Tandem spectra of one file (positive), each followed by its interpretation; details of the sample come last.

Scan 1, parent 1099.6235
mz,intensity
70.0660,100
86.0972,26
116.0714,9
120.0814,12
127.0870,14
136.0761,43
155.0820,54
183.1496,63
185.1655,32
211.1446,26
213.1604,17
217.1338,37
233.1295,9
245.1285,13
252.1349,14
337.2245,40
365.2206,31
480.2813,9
Ion formula probably C57H83N10O12+. Elutes at 404 s.
Assigned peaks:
- 480.2813 = C22H42NO10+
- 252.1349 = C12H18N3O3+
- 245.1285 = C14H17N2O2+
- 233.1295 = C13H17N2O2+
- 217.1338 = C13H17N2O+
- 213.1604 = C11H21N2O2+
- 211.1446 = C11H19N2O2+
- 185.1655 = C10H21N2O+
- 183.1496 = C10H19N2O+
- 155.0820 = C7H11N2O2+
- 136.0761 = C8H10NO+
- 127.0870 = C6H11N2O+
- 120.0814 = C8H10N+
- 116.0714 = C5H10NO2+
- 86.0972 = C5H12N+
- 70.0660 = C4H8N+

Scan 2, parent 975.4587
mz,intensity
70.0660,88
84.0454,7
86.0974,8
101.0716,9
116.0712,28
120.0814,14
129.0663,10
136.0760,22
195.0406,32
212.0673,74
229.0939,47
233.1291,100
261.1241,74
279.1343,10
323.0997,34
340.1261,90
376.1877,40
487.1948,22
Ion formula probably C47H63N10O13+. Likely class: Polypeptides. Elutes at 392 s.
Assigned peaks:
- 376.1877 = C19H26N3O5+
- 279.1343 = C14H19N2O4+
- 261.1241 = C14H17N2O3+
- 233.1291 = C13H17N2O2+
- 229.0939 = C8H13N4O4+
- 212.0673 = C8H10N3O4+
- 195.0406 = C8H7N2O4+
- 136.0760 = C8H10NO+
- 129.0663 = C5H9N2O2+
- 120.0814 = C8H10N+
- 116.0712 = C5H10NO2+
- 101.0716 = C4H9N2O+
- 86.0974 = C5H12N+
- 84.0454 = C4H6NO+
- 70.0660 = C4H8N+

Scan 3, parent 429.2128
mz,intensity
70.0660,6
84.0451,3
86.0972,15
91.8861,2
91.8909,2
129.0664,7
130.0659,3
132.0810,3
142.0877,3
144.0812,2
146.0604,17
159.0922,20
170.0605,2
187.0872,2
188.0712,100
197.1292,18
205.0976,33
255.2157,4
Ion C22H29N4O5+, likely [M+H]+ of C22H28N4O5; structure open. Elutes at 392 s.
Candidates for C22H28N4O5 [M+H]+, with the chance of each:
- 0.14 CCC(C)C(NC(=O)C1CCC(=O)N1)C(=O)NC(Cc1c[nH]c2ccccc12)C(=O)O (in silico)
- 0.86 something else
Assigned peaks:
- 205.0976 = C11H13N2O2+
- 197.1292 = C10H17N2O2+
- 188.0712 = C11H10NO2+
- 159.0922 = C10H11N2+
- 146.0604 = C9H8NO+
- 129.0664 = C5H9N2O2+
- 86.0972 = C5H12N+
- 70.0660 = C4H8N+

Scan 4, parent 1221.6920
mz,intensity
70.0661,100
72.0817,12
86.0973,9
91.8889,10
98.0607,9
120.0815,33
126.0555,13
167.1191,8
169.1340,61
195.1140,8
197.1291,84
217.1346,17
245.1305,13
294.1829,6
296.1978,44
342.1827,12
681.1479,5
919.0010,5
Small ions: 169.1340 C9H17N2O+, 167.1191 C9H15N2O+, 126.0555 C6H8NO2+, 120.0815 C8H10N+, 98.0607 C5H8NO+, 86.0973 C5H12N+. Elutes at 393 s.

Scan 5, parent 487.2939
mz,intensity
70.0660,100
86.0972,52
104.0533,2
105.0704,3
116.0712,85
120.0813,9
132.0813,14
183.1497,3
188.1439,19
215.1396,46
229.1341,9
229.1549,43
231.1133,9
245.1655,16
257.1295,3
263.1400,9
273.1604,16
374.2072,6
Ion C26H39N4O5+, likely [M+H]+ of C26H38N4O5; structure open. A better scan would help confirm this. Elutes at 402 s.
Assigned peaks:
- 273.1604 = C16H21N2O2+
- 263.1400 = C14H19N2O3+
- 245.1655 = C15H21N2O+
- 231.1133 = C13H15N2O2+
- 229.1549 = C11H21N2O3+
- 229.1341 = C14H17N2O+
- 215.1396 = C10H19N2O3+
- 188.1439 = C13H18N+
- 132.0813 = C9H10N+
- 120.0813 = C8H10N+
- 116.0712 = C5H10NO2+
- 86.0972 = C5H12N+
- 70.0660 = C4H8N+

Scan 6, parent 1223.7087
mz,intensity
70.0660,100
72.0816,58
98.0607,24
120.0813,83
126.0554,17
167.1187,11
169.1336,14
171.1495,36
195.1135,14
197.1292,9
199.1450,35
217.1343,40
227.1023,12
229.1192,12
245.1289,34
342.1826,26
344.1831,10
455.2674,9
Ion formula probably C60H95N12O15+. Elutes at 402 s.
Assigned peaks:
- 342.1826 = C19H24N3O3+
- 245.1289 = C14H17N2O2+
- 229.1192 = C10H17N2O4+
- 227.1023 = C8H13N5O3+•
- 217.1343 = C13H17N2O+
- 199.1450 = C10H19N2O2+
- 197.1292 = C10H17N2O2+
- 195.1135 = C10H15N2O2+
- 171.1495 = C9H19N2O+
- 169.1336 = C9H17N2O+
- 167.1187 = C9H15N2O+
- 126.0554 = C6H8NO2+
- 120.0813 = C8H10N+
- 98.0607 = C5H8NO+
- 72.0816 = C4H10N+
- 70.0660 = C4H8N+

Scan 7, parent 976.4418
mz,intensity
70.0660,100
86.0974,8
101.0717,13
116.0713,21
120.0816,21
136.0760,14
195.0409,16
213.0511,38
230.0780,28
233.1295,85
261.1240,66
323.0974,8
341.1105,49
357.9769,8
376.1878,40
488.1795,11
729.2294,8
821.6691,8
Ion formula probably C47H62N9O14+. Likely class: Polypeptides. Elutes at 405 s.
Assigned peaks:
- 376.1878 = C19H26N3O5+
- 261.1240 = C14H17N2O3+
- 233.1295 = C13H17N2O2+
- 230.0780 = C8H12N3O5+
- 213.0511 = C8H9N2O5+
- 195.0409 = C8H7N2O4+
- 136.0760 = C8H10NO+
- 120.0816 = C8H10N+
- 116.0713 = C5H10NO2+
- 101.0717 = C4H9N2O+
- 86.0974 = C5H12N+
- 70.0660 = C4H8N+

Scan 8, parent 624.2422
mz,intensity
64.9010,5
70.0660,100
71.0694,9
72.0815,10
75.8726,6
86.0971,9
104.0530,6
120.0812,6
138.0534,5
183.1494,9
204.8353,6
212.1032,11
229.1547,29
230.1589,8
Small ions: 120.0812 C8H10N+, 86.0971 C5H12N+, 72.0815 C4H10N+. Elutes at 398 s.

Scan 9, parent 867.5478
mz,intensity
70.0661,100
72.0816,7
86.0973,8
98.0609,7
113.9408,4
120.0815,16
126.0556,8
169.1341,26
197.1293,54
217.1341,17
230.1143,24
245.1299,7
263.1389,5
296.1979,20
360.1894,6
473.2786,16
Small ions: 169.1341 C9H17N2O+, 126.0556 C6H8NO2+, 120.0815 C8H10N+, 98.0609 C5H8NO+, 86.0973 C5H12N+. Elutes at 408 s.

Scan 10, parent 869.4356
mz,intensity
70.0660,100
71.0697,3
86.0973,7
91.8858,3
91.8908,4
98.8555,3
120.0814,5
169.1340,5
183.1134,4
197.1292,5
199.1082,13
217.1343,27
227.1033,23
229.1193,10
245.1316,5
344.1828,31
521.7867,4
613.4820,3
Small ions: 120.0814 C8H10N+, 86.0973 C5H12N+. Elutes at 407 s.

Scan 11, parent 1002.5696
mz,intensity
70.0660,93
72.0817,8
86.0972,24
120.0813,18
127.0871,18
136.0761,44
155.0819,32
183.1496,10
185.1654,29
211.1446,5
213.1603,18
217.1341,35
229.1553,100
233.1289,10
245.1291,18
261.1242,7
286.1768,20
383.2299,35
Ion formula probably C52H76N9O11+. Elutes at 399 s.
Assigned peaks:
- 286.1768 = C13H24N3O4+
- 261.1242 = C14H17N2O3+
- 245.1291 = C14H17N2O2+
- 233.1289 = C13H17N2O2+
- 229.1553 = C11H21N2O3+
- 217.1341 = C13H17N2O+
- 213.1603 = C11H21N2O2+
- 211.1446 = C11H19N2O2+
- 185.1654 = C10H21N2O+
- 183.1496 = C10H19N2O+
- 155.0819 = C7H11N2O2+
- 136.0761 = C8H10NO+
- 127.0871 = C6H11N2O+
- 120.0813 = C8H10N+
- 86.0972 = C5H12N+
- 72.0817 = C4H10N+
- 70.0660 = C4H8N+

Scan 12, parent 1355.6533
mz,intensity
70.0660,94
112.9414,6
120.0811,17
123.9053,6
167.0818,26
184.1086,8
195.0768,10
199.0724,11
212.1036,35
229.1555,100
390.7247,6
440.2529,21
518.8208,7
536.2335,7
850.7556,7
Small ions: 167.0818 C8H11N2O2+, 120.0811 C8H10N+. Elutes at 405 s.

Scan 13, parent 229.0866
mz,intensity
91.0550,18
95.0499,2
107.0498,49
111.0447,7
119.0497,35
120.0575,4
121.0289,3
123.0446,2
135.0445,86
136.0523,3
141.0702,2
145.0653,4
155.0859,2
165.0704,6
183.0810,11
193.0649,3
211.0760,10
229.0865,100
Likely O=C1C=C(C=Cc2ccc(O)cc2)C=C(O)C1 (C14H12O3, [M+H]+). Likely class: Stilbenes. Elutes at 404 s.
Candidates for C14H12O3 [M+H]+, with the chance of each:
- 0.75 O=C1C=C(C=Cc2ccc(O)cc2)C=C(O)C1
- 0.25 something else
Assigned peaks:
- 229.0865 = C14H13O3+ precursor
- 211.0760 = C14H11O2+ (H2O lost)
- 183.0810 = C13H11O+ (CH2O2 lost)
- 165.0704 = C13H9+ (CH2O2 + H2O lost)
- 145.0653 = C10H9O+ (C4H4O2 lost)
- 135.0445 = C8H7O2+ from *C=CC1=CC(=O)CC(O)=C1
- 119.0497 = C8H7O+ from *C=Cc1ccc(O)cc1
- 111.0447 = C6H7O2+ from *C1=CC(=O)CC(O)=C1
- 107.0498 = C7H7O+ (C7H6O2 lost)
- 91.0550 = C7H7+ benzyl/tropylium

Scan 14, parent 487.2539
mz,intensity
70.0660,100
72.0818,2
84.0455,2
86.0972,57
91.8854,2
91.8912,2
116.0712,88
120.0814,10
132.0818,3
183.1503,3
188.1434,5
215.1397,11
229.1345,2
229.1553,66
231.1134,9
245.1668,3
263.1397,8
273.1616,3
Ion formula probably C25H35N4O6+. Elutes at 404 s.
Candidates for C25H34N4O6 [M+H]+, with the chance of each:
- 0.14 CC(C)CC(NC(=O)C(Cc1ccccc1)NC(=O)C1CCC(=O)N1)C(=O)N1CCCC1C(=O)O (in silico)
- 0.86 something else
Assigned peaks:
- 263.1397 = C14H19N2O3+
- 231.1134 = C13H15N2O2+
- 229.1553 = C11H21N2O3+
- 215.1397 = C10H19N2O3+
- 188.1434 = C13H18N+
- 120.0814 = C8H10N+
- 116.0712 = C5H10NO2+
- 86.0972 = C5H12N+
- 70.0660 = C4H8N+

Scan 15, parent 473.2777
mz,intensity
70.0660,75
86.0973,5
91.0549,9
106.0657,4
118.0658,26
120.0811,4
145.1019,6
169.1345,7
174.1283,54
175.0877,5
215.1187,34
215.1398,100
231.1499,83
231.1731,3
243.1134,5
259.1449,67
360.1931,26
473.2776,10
Ion formula probably C25H37N4O5+. Elutes at 400 s.
Assigned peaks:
- 473.2776 = C25H37N4O5+ precursor
- 360.1931 = C19H26N3O4+ (C6H11NO lost)
- 259.1449 = C15H19N2O2+
- 243.1134 = C14H15N2O2+
- 231.1499 = C14H19N2O+
- 215.1398 = C10H19N2O3+
- 215.1187 = C13H15N2O+
- 175.0877 = C10H11N2O+
- 174.1283 = C12H16N+
- 169.1345 = C9H17N2O+
- 145.1019 = C11H13+
- 120.0811 = C8H10N+
- 118.0658 = C8H8N+
- 106.0657 = C7H8N+
- 91.0549 = C7H7+
- 86.0973 = C5H12N+
- 70.0660 = C4H8N+

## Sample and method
Sample origin: Akkermansia muciniphila
Instrument: Q Exactive
Extract: methanol-water 4:1
Treatment: chemical mixture added
Strain: ATCC BAA-835
Time: 18 h
Method: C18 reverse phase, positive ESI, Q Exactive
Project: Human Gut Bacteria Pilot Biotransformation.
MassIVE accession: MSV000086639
